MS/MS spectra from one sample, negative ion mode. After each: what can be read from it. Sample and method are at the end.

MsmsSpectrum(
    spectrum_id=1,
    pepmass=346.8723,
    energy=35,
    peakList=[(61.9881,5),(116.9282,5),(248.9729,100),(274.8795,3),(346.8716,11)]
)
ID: Reads as inorganic or metal-containing ion. Confidence 0.65. tR 2 s.

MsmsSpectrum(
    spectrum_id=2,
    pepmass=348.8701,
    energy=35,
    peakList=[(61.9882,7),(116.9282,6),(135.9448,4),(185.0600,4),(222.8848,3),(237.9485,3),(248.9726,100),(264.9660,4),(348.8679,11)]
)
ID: Reads as inorganic or metal-containing ion. Confidence 0.65. tR 2 s.

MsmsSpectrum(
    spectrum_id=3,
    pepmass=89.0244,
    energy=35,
    peakList=[(50.7144,5),(53.0026,4,"C3HO- (2 H2O lost)"),(58.2111,4),(59.0135,29,"C2H3O2- (CH2O lost)"),(61.7487,4),(85.1262,4),(89.0241,100,"C3H5O3- precursor")]
)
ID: Likely formula C3H6O3 ([M-H]-, ion C3H5O3-). This scan alone may not settle the call. Confidence 0.80. tR 41 s.
Chance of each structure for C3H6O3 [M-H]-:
  3-hydroxypropionic acid, O=C(O)CCO 0.30
  oxetane-2,2-diol, OC1(O)CCO1 0.08
  Methoxyacetic acid, COCC(=O)O 0.07
  not listed 0.55

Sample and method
Organism or sample type: Homo sapiens
MS platform: Thermo Orbitrap Fusion Lumos Tribrid
Method: HILIC negative mode
Material: pre-infusion CD19 CAR-T cells
Clinical group: leukemia
Sample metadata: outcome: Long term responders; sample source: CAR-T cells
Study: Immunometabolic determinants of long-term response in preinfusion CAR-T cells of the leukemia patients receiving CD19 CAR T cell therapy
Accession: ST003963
